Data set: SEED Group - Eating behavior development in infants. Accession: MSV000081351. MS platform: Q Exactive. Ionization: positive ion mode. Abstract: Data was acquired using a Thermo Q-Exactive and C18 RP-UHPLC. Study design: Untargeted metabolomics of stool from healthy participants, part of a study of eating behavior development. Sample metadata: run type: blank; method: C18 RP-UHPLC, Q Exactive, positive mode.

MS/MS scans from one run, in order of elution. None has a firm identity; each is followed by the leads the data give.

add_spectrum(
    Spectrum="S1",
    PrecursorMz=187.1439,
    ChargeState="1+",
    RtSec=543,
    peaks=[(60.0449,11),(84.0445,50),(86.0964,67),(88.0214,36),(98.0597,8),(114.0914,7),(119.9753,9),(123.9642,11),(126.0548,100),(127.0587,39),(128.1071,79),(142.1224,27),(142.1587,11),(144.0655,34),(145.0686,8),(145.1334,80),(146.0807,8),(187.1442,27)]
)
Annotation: Likely formula C9H18N2O2 ([M+H]+, ion C9H19N2O2+). Class: Carboxylic acids and derivatives. (p = 0.94).
Candidates for C9H18N2O2 [M+H]+, with the chance of each: N-(5-acetamidopentyl)acetamide, CC(=O)NCCCCCNC(C)=O (0.23); not listed (0.77)
Peak assignments: 60.0449 = C2H6NO+; 84.0445 = C4H6NO+; 86.0964 = C5H12N+; 98.0597 = C5H8NO+; 114.0914 = C6H12NO+; 128.1071 = C7H14NO+; 142.1224 = C8H16NO+; 145.1334 = C7H17N2O+; 187.1442 = C9H19N2O2+ precursor

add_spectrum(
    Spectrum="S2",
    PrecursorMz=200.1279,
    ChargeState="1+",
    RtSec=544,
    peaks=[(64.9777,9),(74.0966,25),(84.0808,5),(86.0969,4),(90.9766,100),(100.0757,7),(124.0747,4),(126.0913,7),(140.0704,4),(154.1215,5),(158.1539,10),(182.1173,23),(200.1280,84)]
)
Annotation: Best ion formula, uncertain: C10H18NO3+.

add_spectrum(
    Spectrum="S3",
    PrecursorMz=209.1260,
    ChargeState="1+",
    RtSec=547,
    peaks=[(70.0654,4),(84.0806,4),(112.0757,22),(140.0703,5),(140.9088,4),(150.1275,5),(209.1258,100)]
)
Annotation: Likely formula C9H18N2O2 ([M+Na]+, ion C9H18N2NaO2+). Another ion of the same compound would help confirm this. (p = 0.85).
Peak assignments: 70.0654 = C4H8N+; 84.0806 = C5H10N+; 112.0757 = C6H10NO+; 140.0703 = C7H10NO2+; 209.1258 = C9H18N2NaO2+ precursor
